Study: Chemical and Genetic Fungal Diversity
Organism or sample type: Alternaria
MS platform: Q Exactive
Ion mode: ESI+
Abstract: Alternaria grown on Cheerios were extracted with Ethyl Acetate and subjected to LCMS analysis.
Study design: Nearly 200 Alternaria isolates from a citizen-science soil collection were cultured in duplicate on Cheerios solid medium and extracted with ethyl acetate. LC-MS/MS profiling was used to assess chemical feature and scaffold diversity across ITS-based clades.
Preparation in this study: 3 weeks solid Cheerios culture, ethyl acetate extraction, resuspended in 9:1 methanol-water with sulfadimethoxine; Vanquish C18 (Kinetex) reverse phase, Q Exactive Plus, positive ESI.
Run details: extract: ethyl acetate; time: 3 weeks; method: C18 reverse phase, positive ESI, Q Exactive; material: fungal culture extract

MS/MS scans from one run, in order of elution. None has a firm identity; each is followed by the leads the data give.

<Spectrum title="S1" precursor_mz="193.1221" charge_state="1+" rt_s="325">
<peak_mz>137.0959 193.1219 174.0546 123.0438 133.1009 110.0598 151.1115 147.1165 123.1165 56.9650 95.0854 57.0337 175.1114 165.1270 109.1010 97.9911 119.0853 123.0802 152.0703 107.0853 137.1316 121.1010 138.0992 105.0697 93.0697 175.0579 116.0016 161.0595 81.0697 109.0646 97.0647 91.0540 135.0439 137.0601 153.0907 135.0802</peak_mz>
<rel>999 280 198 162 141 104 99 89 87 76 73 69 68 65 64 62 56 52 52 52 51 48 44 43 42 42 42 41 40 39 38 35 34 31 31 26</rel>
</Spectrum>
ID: Ion formula probably C12H17O2+. This scan alone may not settle the call. (p = 0.86).
Fragment ions: m/z 57.0337 C3H5O+ | m/z 81.0697 C6H9+ | m/z 93.0697 C7H9+ | m/z 95.0854 C7H11+ (loss of C5H6O2) | m/z 105.0697 C8H9+ (loss of C4H8O2) | m/z 107.0853 C8H11+ (loss of C4H6O2) | m/z 109.1010 C8H13+ (loss of C4H4O2) | m/z 119.0853 C9H11+ (loss of C3H6O2) | m/z 123.0438 C7H7O2+ (loss of C5H10) | m/z 123.0802 C8H11O+ (loss of C4H6O) | m/z 123.1165 C9H15+ (loss of C3H2O2) | m/z 133.1009 C10H13+ (loss of C2H4O2) | m/z 137.0959 C9H13O+ (loss of C3H4O) | m/z 137.1316 C10H17+ (loss of C2O2) | m/z 147.1165 C11H15+ (loss of CH2O2) | m/z 151.1115 C10H15O+ (loss of C2H2O) | m/z 165.1270 C11H17O+ (loss of CO) | m/z 175.1114 C12H15O+ (loss of H2O) | m/z 193.1219 C12H17O2+ precursor
Structure candidates, most likely first: Jasmonic acid, CCC=CCC1C(=O)CCC1CC(=O)O as [M+H-H2O]+ 0.08 | CC(=O)OC1CC2CC1C1CC=CC21 as [M+H]+ 0.04 | something else 0.88

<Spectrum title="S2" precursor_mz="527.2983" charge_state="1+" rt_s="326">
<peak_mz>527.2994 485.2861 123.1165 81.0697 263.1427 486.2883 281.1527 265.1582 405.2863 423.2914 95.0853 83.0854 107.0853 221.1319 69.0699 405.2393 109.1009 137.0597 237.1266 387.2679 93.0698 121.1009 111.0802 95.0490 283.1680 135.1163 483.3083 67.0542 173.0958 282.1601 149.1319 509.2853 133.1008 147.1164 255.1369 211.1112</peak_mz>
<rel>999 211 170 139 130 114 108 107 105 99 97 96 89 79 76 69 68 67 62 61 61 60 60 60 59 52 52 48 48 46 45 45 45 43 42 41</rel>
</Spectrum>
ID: Ion formula probably C29H44NaO7+. This ion alone may not settle the call. (p = 0.55).
Fragment ions: m/z 67.0542 C5H7+ | m/z 69.0699 C5H9+ | m/z 81.0697 C6H9+ | m/z 83.0854 C6H11+ | m/z 93.0698 C7H9+ | m/z 95.0490 C6H7O+ | m/z 95.0853 C7H11+ | m/z 107.0853 C8H11+ | m/z 109.1009 C8H13+ | m/z 111.0802 C7H11O+ | m/z 123.1165 C9H15+ | m/z 133.1008 C10H13+ | m/z 135.1163 C10H15+ | m/z 137.0597 C8H9O2+ | m/z 147.1164 C11H15+ | m/z 149.1319 C11H17+ | m/z 173.0958 C12H13O+ | m/z 211.1112 C15H15O+ | m/z 221.1319 C17H17+ | m/z 237.1266 C17H17O+ | m/z 255.1369 C17H19O2+ | m/z 263.1427 C19H19O+ | m/z 265.1582 C19H21O+ | m/z 281.1527 C19H21O2+ | m/z 282.1601 C19H22O2+• | m/z 283.1680 C19H23O2+ | m/z 387.2679 C28H35O+ | m/z 405.2393 C25H34NaO3+ | m/z 483.3083 C28H44NaO5+ (loss of CO2) | m/z 485.2861 C27H42NaO6+ (loss of C2H2O) | m/z 509.2853 C29H42NaO6+ (loss of H2O) | m/z 527.2994 C29H44NaO7+ precursor

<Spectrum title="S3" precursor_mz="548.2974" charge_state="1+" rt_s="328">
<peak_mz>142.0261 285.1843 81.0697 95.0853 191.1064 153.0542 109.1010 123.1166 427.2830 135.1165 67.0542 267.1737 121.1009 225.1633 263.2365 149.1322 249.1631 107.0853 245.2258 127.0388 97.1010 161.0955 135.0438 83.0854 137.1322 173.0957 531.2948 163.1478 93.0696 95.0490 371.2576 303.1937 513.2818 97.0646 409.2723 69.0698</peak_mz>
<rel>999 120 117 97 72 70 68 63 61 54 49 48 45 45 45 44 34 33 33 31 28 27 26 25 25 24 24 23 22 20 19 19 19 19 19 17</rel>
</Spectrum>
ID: [M+H]+ of C26H46NO9P; best candidate, uncertain: AKML D, CC1CCCC=CCCCCCCCCC(O)C(O)C2OC2C(OP(=O)(O)OCCN)CC=CC(=O)O1. (p = 0.65).
Fragment ions: m/z 67.0542 C5H7+ | m/z 81.0697 C6H9+ | m/z 95.0853 C7H11+ | m/z 109.1010 C8H13+ | m/z 123.1166 C9H15+ | m/z 135.1165 C10H15+ | m/z 142.0261 C2H9NO4P+ | m/z 149.1322 C11H17+ | m/z 153.0542 C8H9O3+ | m/z 191.1064 C12H15O2+ | m/z 225.1633 C17H21+ | m/z 263.2365 C18H31O+ | m/z 267.1737 C19H23O+ | m/z 285.1843 C19H25O2+
Structure candidates for C26H46NO9P [M+H]+, most likely first: AKML D, CC1CCCC=CCCCCCCCCC(O)C(O)C2OC2C(OP(=O)(O)OCCN)CC=CC(=O)O1 0.65 | something else 0.35

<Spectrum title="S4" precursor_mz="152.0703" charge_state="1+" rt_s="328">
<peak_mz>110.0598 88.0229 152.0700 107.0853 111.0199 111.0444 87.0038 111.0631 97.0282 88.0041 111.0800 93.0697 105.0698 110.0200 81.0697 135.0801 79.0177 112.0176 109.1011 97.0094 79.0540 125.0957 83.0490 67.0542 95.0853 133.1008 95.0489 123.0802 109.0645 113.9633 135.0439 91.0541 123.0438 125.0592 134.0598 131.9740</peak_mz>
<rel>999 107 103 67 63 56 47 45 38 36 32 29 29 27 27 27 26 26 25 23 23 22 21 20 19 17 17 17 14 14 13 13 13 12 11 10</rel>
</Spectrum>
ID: Likely formula C8H9NO2 ([M+H]+, ion C8H10NO2+). (p = 0.90).
Fragment ions: m/z 110.0598 C6H8NO+ (loss of C2H2O) | m/z 111.0444 C6H7O2+ (loss of C2H3N) | m/z 152.0700 C8H10NO2+ precursor
Structure candidates for C8H9NO2 [M+H]+, most likely first: Acetaminophen, CC(=O)Nc1ccc(O)cc1 0.36 | 3-Acetamidophenol, CC(=O)Nc1cccc(O)c1 0.23 | something else 0.41

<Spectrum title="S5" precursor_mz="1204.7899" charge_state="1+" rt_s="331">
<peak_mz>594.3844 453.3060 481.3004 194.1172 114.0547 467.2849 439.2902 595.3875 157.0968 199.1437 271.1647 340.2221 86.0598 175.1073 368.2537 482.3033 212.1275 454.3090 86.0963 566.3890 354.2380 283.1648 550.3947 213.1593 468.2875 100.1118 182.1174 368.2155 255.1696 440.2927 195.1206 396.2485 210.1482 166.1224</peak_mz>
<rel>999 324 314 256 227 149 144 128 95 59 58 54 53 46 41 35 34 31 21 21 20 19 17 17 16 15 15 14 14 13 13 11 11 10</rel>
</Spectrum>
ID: Likely formula C30H51N5O7 ([2M+NH4]+, ion C60H106N11O14+). This ion alone may not settle the call. (p = 0.74).
Fragment ions: m/z 86.0598 C4H8NO+ | m/z 114.0547 C5H8NO2+ | m/z 157.0968 C7H13N2O2+ | m/z 175.1073 C7H15N2O3+ | m/z 194.1172 C11H16NO2+ | m/z 199.1437 C10H19N2O2+ | m/z 271.1647 C13H23N2O4+ | m/z 340.2221 C17H30N3O4+

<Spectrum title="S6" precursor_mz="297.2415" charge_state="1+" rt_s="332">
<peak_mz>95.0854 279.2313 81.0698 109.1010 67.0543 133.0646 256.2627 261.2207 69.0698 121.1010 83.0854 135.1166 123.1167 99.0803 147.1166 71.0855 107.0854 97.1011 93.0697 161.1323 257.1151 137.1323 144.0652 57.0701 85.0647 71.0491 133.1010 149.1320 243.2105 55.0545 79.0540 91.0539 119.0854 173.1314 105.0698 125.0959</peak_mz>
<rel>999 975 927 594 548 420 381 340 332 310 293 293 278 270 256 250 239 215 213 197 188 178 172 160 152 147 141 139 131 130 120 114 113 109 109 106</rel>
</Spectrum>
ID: Tentatively the lipid FA 18:1;O2 (C18H34O4, [M+H-H2O]+). (p = 0.54).
Fragment ions: m/z 55.0545 C4H7+ | m/z 57.0701 C4H9+ | m/z 67.0543 C5H7+ | m/z 69.0698 C5H9+ | m/z 71.0491 C4H7O+ | m/z 71.0855 C5H11+ | m/z 79.0540 C6H7+ | m/z 81.0698 C6H9+ | m/z 83.0854 C6H11+ | m/z 85.0647 C5H9O+ | m/z 91.0539 C7H7+ | m/z 93.0697 C7H9+ | m/z 95.0854 C7H11+ | m/z 97.1011 C7H13+ | m/z 99.0803 C6H11O+ | m/z 105.0698 C8H9+ | m/z 107.0854 C8H11+ | m/z 109.1010 C8H13+ | m/z 119.0854 C9H11+ | m/z 123.1167 C9H15+ | m/z 125.0959 C8H13O+ | m/z 133.0646 C9H9O+ | m/z 133.1010 C10H13+ | m/z 135.1166 C10H15+ | m/z 137.1323 C10H17+ | m/z 147.1166 C11H15+ | m/z 149.1320 C11H17+ | m/z 161.1323 C12H17+ | m/z 243.2105 C18H27+ (loss of 3 H2O) | m/z 261.2207 C18H29O+ (loss of 2 H2O) | m/z 279.2313 C18H31O2+ (loss of H2O)

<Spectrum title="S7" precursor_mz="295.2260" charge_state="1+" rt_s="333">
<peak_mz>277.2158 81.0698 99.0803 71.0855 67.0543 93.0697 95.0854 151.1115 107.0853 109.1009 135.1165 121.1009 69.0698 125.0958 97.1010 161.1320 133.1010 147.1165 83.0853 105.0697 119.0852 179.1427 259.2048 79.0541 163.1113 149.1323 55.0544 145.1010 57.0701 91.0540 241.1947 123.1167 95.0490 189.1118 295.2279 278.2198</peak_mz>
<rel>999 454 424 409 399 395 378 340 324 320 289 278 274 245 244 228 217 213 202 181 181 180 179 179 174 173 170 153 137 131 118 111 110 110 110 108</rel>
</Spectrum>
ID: Tentatively the lipid FA 18:3;O (C18H30O3, [M+H]+). (p = 0.55).
Fragment ions: m/z 55.0544 C4H7+ | m/z 57.0701 C4H9+ | m/z 67.0543 C5H7+ | m/z 69.0698 C5H9+ | m/z 71.0855 C5H11+ | m/z 79.0541 C6H7+ | m/z 81.0698 C6H9+ | m/z 83.0853 C6H11+ | m/z 91.0540 C7H7+ | m/z 93.0697 C7H9+ | m/z 95.0490 C6H7O+ | m/z 95.0854 C7H11+ | m/z 97.1010 C7H13+ | m/z 99.0803 C6H11O+ | m/z 105.0697 C8H9+ | m/z 107.0853 C8H11+ | m/z 109.1009 C8H13+ | m/z 119.0852 C9H11+ | m/z 123.1167 C9H15+ | m/z 125.0958 C8H13O+ | m/z 133.1010 C10H13+ | m/z 135.1165 C10H15+ | m/z 145.1010 C11H13+ | m/z 147.1165 C11H15+ | m/z 149.1323 C11H17+ | m/z 151.1115 C10H15O+ | m/z 161.1320 C12H17+ | m/z 163.1113 C11H15O+ | m/z 179.1427 C12H19O+ | m/z 241.1947 C18H25+ (loss of 3 H2O) | m/z 259.2048 C18H27O+ (loss of 2 H2O) | m/z 277.2158 C18H29O2+ (loss of H2O) | m/z 295.2279 C18H31O3+ precursor

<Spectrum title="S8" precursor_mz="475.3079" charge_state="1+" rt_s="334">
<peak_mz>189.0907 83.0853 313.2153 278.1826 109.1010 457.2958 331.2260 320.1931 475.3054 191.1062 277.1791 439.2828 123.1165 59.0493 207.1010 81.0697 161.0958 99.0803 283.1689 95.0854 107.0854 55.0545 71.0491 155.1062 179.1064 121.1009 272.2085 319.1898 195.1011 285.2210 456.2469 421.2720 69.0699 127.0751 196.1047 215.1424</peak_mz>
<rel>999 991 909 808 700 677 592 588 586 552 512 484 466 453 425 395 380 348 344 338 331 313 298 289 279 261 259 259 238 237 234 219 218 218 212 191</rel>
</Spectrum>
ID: Candidate ion formulas, none certain: C28H44ClN2O2+ 0.18. By mass alone: 155.1062 C9H15O2+, 127.0751 C7H11O2+, 123.1165 C9H15+, 109.1010 C8H13+, 107.0854 C8H11+, 99.0803 C6H11O+, 95.0854 C7H11+, 83.0853 C6H11+, 81.0697 C6H9+, 71.0491 C4H7O+, 69.0699 C5H9+, 59.0493 C3H7O+, 55.0545 C4H7+.
